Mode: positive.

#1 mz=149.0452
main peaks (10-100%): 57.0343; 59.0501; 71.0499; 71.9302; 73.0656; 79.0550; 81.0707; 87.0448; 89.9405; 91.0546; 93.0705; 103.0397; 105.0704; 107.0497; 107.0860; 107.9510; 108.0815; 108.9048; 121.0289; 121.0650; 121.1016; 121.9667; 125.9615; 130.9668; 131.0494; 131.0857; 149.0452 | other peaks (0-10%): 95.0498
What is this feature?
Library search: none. Formula: undetermined. Mass differences fit CH2O2 to 103.0397. Small ions: 103.0397 C4H7O3+, 95.0498 C6H7O+, 87.0448 C4H7O2+, 79.0550 C6H7+, 73.0656 C4H9O+, 71.0499 C4H7O+, 59.0501 C3H7O+, 57.0343 C3H5O+. tR 10.4 min.

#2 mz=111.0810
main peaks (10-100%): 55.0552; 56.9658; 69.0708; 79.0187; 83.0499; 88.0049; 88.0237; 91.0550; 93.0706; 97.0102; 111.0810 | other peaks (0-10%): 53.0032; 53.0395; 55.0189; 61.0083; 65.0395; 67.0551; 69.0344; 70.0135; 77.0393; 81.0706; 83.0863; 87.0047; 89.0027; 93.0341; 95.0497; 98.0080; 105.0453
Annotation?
Ion C7H11O+, likely [M+H]+ of C7H10O; structure open. tR 10.4 min.
Annotated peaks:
111.0810 precursor
95.0497 C6H7O+ (loss of CH4)
93.0706 C7H9+ (loss of H2O)
83.0863 C6H11+ (loss of CO)
83.0499 C5H7O+ (loss of C2H4)
81.0706 C6H9+ (loss of CH2O)
69.0708 C5H9+ (loss of C2H2O)
69.0344 C4H5O+ (loss of C3H6)
67.0551 C5H7+ (loss of C2H4O)
65.0395 C5H5+ (loss of C2H6O)
55.0552 C4H7+ (loss of C3H4O)
55.0189 C3H3O+ (loss of C4H8)

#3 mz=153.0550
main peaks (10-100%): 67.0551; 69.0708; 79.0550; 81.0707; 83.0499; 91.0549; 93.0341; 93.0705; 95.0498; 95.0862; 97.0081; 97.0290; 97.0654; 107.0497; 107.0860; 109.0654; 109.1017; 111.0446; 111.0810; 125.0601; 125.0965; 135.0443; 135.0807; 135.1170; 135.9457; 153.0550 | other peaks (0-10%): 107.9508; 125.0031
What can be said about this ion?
Composition C8H9O3+; not identified further. tR 10.4 min.
Annotated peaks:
153.0550 precursor
135.0443 C8H7O2+ (loss of H2O)
125.0601 C7H9O2+ (loss of CO)
111.0446 C6H7O2+ (loss of C2H2O)
109.0654 C7H9O+ (loss of CO2)
107.0497 C7H7O+ (loss of CH2O2)
97.0654 C6H9O+ (loss of C2O2)
97.0290 C5H5O2+ (loss of C3H4O)
95.0498 C6H7O+ (loss of C2H2O2)
93.0341 C6H5O+ (loss of C2H4O2)
91.0549 C7H7+ (loss of CH2O3)
83.0499 C5H7O+ (loss of C3H2O2)
81.0707 C6H9+ (loss of C2O3)
79.0550 C6H7+ (loss of C2H2O3)
69.0708 C5H9+ (loss of C3O3)
67.0551 C5H7+ (loss of C3H2O3)

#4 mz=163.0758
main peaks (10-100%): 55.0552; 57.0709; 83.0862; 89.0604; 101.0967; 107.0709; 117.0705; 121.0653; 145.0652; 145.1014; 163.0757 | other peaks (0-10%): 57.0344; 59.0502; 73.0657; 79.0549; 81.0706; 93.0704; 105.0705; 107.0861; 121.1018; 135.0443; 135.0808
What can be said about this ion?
Composition C10H11O2+; not identified further. tR 10.4 min.

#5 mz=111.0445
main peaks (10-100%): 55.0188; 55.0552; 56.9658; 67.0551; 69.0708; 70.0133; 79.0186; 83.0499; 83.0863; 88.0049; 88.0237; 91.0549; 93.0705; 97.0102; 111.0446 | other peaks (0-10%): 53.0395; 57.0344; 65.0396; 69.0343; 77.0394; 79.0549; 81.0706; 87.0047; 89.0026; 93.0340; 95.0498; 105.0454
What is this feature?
Ion C6H7O2+, likely [M+H]+ of C6H6O2; structure open. tR 10.4 min.

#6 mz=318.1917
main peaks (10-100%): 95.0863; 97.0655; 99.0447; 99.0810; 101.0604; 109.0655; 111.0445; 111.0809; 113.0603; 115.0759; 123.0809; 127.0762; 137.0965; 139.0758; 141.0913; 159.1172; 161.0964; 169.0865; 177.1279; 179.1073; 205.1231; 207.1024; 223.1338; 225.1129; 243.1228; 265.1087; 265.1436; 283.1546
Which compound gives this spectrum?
Ion C15H28NO6+, likely [M+NH4]+ of C15H24O6; structure open. tR 10.4 min.
Annotated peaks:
283.1546 C15H23O5+ (loss of H2O + NH3)
225.1129 C12H17O4+ (loss of C3H11NO2)
223.1338 C13H19O3+ (loss of C2H9NO3)
207.1024 C12H15O3+
205.1231 C13H17O2+
177.1279 C12H17O+
169.0865 C9H13O3+
161.0964 C11H13O+
159.1172 C12H15+
141.0913 C8H13O2+
139.0758 C8H11O2+
137.0965 C9H13O+
127.0762 C7H11O2+
115.0759 C6H11O2+
113.0603 C6H9O2+
111.0809 C7H11O+
111.0445 C6H7O2+
109.0655 C7H9O+
101.0604 C5H9O2+
99.0810 C6H11O+
99.0447 C5H7O2+
97.0655 C6H9O+
95.0863 C7H11+

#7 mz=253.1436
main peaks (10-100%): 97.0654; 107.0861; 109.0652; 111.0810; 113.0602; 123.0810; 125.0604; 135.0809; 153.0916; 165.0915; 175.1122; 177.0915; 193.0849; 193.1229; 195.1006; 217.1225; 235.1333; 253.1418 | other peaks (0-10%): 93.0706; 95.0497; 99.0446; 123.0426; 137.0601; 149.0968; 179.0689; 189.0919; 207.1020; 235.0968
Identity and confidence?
Ion C12H22NaO4+, likely [M+Na]+ of C12H22O4; structure open. tR 10.4 min.
Annotated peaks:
253.1418 precursor
195.1006 C9H16NaO3+ (loss of C3H6O)
193.1229 C12H17O2+ (loss of H5NaO2)
193.0849 C9H14NaO3+ (loss of C3H8O)
179.0689 C8H12NaO3+ (loss of C4H10O)
175.1122 C12H15O+ (loss of H7NaO3)
165.0915 C10H13O2+ (loss of C2H9NaO2)
153.0916 C9H13O2+
149.0968 C10H13O+
137.0601 C8H9O2+
135.0809 C9H11O+
125.0604 C7H9O2+
123.0426 C5H8NaO2+
113.0602 C6H9O2+
111.0810 C7H11O+
109.0652 C7H9O+
107.0861 C8H11+
99.0446 C5H7O2+
97.0654 C6H9O+
95.0497 C6H7O+
93.0706 C7H9+

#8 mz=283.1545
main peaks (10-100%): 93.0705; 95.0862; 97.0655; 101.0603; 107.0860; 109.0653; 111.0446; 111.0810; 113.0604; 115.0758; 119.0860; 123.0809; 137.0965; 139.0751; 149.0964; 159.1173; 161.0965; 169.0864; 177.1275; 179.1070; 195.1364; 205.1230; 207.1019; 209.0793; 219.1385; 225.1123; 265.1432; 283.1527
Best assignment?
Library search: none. Formula: undetermined. Mass differences fit CH2O2 + H2O to 219.1385, C6H10O4 to 137.0965. Small ions: 159.1173 C12H15+, 119.0860 C9H11+, 113.0604 C6H9O2+, 107.0860 C8H11+, 101.0603 C5H9O2+, 97.0655 C6H9O+, 95.0862 C7H11+, 93.0705 C7H9+. tR 10.5 min.

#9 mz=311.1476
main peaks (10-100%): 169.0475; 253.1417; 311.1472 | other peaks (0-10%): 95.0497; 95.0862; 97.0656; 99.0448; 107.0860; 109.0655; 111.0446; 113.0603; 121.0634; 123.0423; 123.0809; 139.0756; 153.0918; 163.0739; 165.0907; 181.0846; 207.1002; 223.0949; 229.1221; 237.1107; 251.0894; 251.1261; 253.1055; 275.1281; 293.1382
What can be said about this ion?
Ion formula probably C14H24NaO6+. tR 10.5 min.
Annotated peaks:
311.1472 precursor
293.1382 C14H22NaO5+ (loss of H2O)
253.1417 C12H22NaO4+ (loss of C2H2O2)
253.1055 C11H18NaO5+ (loss of C3H6O)
251.1261 C12H20NaO4+ (loss of C2H4O2)
251.0894 C11H16NaO5+ (loss of C3H8O)
237.1107 C11H18NaO4+ (loss of C3H6O2)
223.0949 C10H16NaO4+ (loss of C4H8O2)
207.1002 C10H16NaO3+
181.0846 C8H14NaO3+
169.0475 C6H10NaO4+
139.0756 C8H11O2+
123.0423 C5H8NaO2+
111.0446 C6H7O2+
109.0655 C7H9O+
99.0448 C5H7O2+
97.0656 C6H9O+
95.0497 C6H7O+

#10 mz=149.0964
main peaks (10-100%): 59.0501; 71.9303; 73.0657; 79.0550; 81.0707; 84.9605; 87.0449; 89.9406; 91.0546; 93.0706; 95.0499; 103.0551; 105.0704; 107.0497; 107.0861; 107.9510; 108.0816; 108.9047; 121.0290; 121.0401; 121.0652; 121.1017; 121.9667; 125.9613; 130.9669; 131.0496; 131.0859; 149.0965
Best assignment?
Composition C10H13O+; not identified further. A better scan would help confirm this. tR 10.5 min.

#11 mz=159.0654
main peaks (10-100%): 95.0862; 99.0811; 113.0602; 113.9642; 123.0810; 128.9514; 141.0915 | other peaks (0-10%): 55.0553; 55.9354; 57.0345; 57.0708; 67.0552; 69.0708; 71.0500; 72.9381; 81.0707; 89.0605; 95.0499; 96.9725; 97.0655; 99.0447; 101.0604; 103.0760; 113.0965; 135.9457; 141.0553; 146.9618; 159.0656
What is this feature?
Ion C7H11O4+, likely [M+H]+ of C7H10O4; structure open. tR 10.5 min.

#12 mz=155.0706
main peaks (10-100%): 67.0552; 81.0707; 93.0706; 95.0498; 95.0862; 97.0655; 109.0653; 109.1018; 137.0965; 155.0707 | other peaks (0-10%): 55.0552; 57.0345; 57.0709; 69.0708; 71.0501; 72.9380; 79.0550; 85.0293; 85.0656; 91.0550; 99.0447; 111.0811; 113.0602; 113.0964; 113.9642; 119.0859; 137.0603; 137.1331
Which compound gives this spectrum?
Ion C8H11O3+, likely [M+H]+ of C8H10O3; structure open. tR 10.5 min.
Annotated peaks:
155.0707 precursor
137.0603 C8H9O2+ (loss of H2O)
113.0602 C6H9O2+ (loss of C2H2O)
111.0811 C7H11O+ (loss of CO2)
109.0653 C7H9O+ (loss of CH2O2)
99.0447 C5H7O2+ (loss of C3H4O)
97.0655 C6H9O+ (loss of C2H2O2)
95.0498 C6H7O+ (loss of C2H4O2)
93.0706 C7H9+ (loss of CH2O3)
91.0550 C7H7+ (loss of CH2O2 + H2O)
85.0656 C5H9O+ (loss of C3H2O2)
81.0707 C6H9+ (loss of C2H2O3)
79.0550 C6H7+ (loss of C2H4O3)
71.0501 C4H7O+ (loss of C4H4O2)
69.0708 C5H9+ (loss of C3H2O3)
67.0552 C5H7+ (loss of C3H4O3)
57.0709 C4H9+ (loss of C4H2O3)
57.0345 C3H5O+ (loss of C5H6O2)
55.0552 C4H7+

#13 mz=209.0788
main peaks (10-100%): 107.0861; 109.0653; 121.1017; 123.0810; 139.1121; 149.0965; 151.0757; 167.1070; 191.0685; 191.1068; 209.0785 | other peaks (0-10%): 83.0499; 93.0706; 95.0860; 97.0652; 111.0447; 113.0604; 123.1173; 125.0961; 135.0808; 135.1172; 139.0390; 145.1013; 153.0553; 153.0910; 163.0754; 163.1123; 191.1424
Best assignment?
Ion formula probably C9H14NaO4+. tR 10.6 min.
Annotated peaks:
209.0785 precursor
191.0685 C9H12NaO3+ (loss of H2O)
153.0553 C8H9O3+ (loss of CH5NaO)
151.0757 C9H11O2+ (loss of H3NaO2)
139.0390 C7H7O3+ (loss of C2H7NaO)
135.0808 C9H11O+ (loss of H3NaO3)
125.0961 C8H13O+ (loss of CHNaO3)
113.0604 C6H9O2+ (loss of C3H5NaO2)
111.0447 C6H7O2+ (loss of C3H7NaO2)
109.0653 C7H9O+
107.0861 C8H11+
95.0860 C7H11+
93.0706 C7H9+
83.0499 C5H7O+

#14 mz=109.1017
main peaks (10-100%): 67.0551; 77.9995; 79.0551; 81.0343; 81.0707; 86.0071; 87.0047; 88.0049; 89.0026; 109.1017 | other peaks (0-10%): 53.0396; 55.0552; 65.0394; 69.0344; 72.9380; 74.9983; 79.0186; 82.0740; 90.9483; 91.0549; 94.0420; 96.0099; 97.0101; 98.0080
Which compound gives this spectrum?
Composition C8H13+; not identified further. tR 10.6 min.

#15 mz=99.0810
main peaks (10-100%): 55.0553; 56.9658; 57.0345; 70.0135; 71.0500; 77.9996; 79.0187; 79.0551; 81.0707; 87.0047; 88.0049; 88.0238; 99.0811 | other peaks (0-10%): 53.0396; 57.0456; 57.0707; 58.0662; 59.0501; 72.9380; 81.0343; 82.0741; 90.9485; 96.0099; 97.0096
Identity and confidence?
Composition C6H11O+; not identified further. tR 10.6 min.

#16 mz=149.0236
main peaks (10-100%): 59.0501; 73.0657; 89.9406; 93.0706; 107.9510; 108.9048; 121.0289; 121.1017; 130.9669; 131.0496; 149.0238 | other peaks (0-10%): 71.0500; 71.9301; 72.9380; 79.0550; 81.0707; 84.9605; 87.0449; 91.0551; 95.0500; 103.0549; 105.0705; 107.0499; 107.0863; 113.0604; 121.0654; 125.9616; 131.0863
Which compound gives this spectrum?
Ion formula probably C8H5O3+. tR 10.6 min.

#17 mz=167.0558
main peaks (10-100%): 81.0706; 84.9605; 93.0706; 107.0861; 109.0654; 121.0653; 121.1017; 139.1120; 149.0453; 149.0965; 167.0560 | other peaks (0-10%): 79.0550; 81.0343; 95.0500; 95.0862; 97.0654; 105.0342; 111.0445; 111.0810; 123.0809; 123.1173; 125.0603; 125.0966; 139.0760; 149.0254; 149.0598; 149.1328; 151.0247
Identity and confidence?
Ion formula probably C6H7N4O2+. The call may need more than this one scan. tR 10.6 min.

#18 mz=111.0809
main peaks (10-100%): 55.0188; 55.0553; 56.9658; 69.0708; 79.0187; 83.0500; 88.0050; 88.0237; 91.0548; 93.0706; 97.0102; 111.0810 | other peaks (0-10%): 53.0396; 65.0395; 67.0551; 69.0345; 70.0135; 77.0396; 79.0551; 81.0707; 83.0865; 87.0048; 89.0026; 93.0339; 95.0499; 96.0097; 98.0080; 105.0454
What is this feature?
Ion C7H11O+, likely [M+H]+ of C7H10O; structure open. tR 10.6 min.

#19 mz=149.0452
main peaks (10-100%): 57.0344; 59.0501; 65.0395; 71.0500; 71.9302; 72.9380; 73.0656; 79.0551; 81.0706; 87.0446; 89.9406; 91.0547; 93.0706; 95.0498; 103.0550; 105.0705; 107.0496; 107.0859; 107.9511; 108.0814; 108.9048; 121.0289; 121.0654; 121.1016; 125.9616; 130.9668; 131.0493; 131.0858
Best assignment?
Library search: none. Formula: undetermined. Small ions: 95.0498 C6H7O+, 87.0446 C4H7O2+, 79.0551 C6H7+, 73.0656 C4H9O+, 71.0500 C4H7O+, 59.0501 C3H7O+, 57.0344 C3H5O+. tR 10.6 min.

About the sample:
Source given for the study: C57BL/6
Mass spectrometer: Q-Exactive
Study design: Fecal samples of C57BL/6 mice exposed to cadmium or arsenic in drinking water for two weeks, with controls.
Method: nanoLC Q-Exactive positive DDA
Study: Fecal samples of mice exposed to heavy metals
